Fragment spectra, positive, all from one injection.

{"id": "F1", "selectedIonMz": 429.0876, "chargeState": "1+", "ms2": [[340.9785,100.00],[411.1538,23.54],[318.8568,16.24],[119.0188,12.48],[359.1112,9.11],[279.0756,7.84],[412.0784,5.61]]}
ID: Likely siloxane background ion. This scan alone may not settle the call. (p = 0.93). Retention 440 s.

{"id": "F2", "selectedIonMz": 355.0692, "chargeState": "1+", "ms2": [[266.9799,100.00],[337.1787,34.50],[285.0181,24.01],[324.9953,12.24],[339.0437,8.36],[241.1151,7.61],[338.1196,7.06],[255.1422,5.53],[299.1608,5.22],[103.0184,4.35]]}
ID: Likely siloxane background ion. This scan alone may not settle the call. (p = 0.93). Retention 443 s.

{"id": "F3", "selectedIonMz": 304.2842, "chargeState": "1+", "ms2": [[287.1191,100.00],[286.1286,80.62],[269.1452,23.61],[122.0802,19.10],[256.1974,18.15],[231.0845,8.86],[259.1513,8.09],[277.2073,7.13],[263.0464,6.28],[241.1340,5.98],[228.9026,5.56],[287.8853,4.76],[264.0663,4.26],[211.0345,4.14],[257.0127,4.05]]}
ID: The ion is C17H38NO3+. This scan alone may not settle the call. Some main peaks are unassigned, so the spectrum may be mixed. Retention 445 s.

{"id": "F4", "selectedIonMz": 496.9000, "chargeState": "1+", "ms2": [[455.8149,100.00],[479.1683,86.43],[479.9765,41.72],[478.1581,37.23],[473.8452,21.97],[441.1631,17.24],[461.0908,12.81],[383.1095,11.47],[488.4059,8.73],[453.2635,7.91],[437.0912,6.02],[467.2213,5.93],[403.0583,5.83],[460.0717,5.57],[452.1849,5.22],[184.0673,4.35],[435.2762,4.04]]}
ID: Likely inorganic or metal-containing ion. This scan alone may not settle the call. (p = 0.78). Retention 446 s.

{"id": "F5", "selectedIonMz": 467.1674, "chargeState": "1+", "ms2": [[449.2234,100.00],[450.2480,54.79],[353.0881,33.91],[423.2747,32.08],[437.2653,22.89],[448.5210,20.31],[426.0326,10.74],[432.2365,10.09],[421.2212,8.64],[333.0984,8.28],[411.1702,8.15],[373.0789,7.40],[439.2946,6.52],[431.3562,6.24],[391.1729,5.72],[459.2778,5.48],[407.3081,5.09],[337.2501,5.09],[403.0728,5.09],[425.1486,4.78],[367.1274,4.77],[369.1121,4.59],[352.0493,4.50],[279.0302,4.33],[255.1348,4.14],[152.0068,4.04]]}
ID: Ion formula probably C24H28NaO8+. This scan alone may not settle the call. Some main peaks are unassigned, so the spectrum may be mixed. Retention 448 s.

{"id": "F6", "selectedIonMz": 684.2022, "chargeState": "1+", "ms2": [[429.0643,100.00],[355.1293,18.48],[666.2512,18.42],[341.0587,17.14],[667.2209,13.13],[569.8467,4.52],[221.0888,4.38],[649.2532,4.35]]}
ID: Likely siloxane background ion. This scan alone may not settle the call. (p = 0.93). Retention 450 s.

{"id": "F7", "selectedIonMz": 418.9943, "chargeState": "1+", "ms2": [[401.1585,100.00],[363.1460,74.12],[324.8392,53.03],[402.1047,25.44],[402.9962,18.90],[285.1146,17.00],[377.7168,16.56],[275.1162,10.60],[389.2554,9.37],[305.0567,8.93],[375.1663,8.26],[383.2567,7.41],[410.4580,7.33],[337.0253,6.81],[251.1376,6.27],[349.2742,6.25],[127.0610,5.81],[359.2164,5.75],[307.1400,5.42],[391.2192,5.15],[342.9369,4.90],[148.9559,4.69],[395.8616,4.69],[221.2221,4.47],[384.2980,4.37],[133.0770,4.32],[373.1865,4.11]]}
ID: Likely inorganic or metal-containing ion. This scan alone may not settle the call. (p = 0.78). Retention 459 s.

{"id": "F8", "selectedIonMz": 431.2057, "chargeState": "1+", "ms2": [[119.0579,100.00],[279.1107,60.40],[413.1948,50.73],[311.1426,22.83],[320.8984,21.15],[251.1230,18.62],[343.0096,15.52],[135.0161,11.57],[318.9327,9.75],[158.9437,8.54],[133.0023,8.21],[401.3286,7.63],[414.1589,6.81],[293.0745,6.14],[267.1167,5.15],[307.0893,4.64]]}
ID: The ion is C24H31O7+. This scan alone may not settle the call. Some main peaks are unassigned, so the spectrum may be mixed. Retention 464 s.

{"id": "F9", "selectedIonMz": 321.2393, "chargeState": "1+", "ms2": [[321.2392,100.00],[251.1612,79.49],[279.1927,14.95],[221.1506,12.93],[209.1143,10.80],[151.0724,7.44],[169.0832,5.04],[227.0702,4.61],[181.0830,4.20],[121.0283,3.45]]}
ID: Losses from the precursor: C3H6 to 279.1927. Ranked ion formulas (unconfirmed): C18H34NaO3+ (score 0.12, explains 74%). Retention 479 s.

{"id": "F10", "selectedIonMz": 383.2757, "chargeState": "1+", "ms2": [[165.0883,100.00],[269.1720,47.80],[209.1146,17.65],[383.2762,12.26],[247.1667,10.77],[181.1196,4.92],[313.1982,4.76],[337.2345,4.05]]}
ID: Ranked ion formulas (unconfirmed): C20H40NaO5+ (score 0.09, explains 90%). Retention 481 s.

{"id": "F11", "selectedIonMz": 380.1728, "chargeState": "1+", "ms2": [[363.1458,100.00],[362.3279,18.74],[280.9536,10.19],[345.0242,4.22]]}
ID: Ion formula probably C19H27ClN3O3+. (p = 0.66). Retention 484 s.
Peak formulas, by exact mass: 363.1458 C19H24ClN2O3+ (loss of NH3)

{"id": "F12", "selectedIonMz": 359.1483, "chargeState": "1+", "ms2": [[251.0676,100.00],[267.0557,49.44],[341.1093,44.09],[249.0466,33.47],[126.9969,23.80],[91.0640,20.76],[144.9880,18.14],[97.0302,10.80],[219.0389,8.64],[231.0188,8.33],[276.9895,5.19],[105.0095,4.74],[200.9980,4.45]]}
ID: Ion formula probably C20H23O6+. This scan alone may not settle the call. Some main peaks are unassigned, so the spectrum may be mixed. Retention 487 s.

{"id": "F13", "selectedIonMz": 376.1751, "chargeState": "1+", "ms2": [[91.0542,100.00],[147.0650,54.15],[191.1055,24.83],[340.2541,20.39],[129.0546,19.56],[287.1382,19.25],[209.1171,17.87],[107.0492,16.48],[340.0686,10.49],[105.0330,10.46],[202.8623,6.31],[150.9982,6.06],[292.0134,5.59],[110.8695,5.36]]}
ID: Likely formula C20H22O6 ([M+NH4]+, ion C20H26NO6+). (p = 0.83). Retention 492 s.
Peak formulas, by exact mass: 91.0542 C7H7+; 105.0330 C7H5O+; 107.0492 C7H7O+; 129.0546 C6H9O3+; 147.0650 C6H11O4+; 191.1055 C12H15O2+; 209.1171 C12H17O3+
Chance of each structure for C20H22O6 [M+NH4]+: OCC(O)C1OC(c2ccccc2)OC2COC(c3ccccc3)OC21 (13%); OC1COC(c2ccccc2)OC1C(O)C1COC(c2ccccc2)O1 (8%); OCC1OC(c2ccccc2)OC2C(CO)OC(c3ccccc3)OC12 (8%); OC(C1COC(c2ccccc2)O1)C(O)C1COC(c2ccccc2)O1 (7%); OC1COC(c2ccccc2)OC(C2COC(c3ccccc3)O2)C1O (5%); not listed (59%)

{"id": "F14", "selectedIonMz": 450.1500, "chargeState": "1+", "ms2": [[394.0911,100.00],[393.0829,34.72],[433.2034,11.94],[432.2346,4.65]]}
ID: Ranked ion formulas (unconfirmed): C23H23F3NO5+ (score 0.18, explains 73%); C23H25NNaO7+ (score 0.18, explains 73%). Retention 507 s.

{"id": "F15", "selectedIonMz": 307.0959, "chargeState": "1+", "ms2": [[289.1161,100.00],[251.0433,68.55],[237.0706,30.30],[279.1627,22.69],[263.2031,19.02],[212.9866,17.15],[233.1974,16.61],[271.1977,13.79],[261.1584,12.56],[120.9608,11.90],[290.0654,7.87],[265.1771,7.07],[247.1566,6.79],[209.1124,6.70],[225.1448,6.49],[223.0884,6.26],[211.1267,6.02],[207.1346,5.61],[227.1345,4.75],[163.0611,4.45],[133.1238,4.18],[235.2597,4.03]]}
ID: The ion is C19H15O4+. This scan alone may not settle the call. Some main peaks are unassigned, so the spectrum may be mixed. Retention 514 s.

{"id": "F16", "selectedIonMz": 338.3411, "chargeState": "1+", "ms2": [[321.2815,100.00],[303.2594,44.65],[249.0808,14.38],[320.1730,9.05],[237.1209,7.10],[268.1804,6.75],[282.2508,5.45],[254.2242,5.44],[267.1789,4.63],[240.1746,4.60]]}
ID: The ion is C22H44NO+. This scan alone may not settle the call. Some main peaks are unassigned, so the spectrum may be mixed. Retention 518 s.

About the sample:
Sample origin: Homo sapiens
Instrument: LTQ Orbitrap Velos
Preparation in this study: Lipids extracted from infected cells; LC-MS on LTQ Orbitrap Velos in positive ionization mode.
Sample: time: 36 h post-infection; treatment: icSARS-CoV delta ORF6 mutant infection; method: lipidomics, positive ionization, LTQ Orbitrap Velos; strain: 2B4; dose: MOI 5; material: cells
Project: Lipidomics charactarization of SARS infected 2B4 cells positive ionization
Keywords: proteomics
Accession: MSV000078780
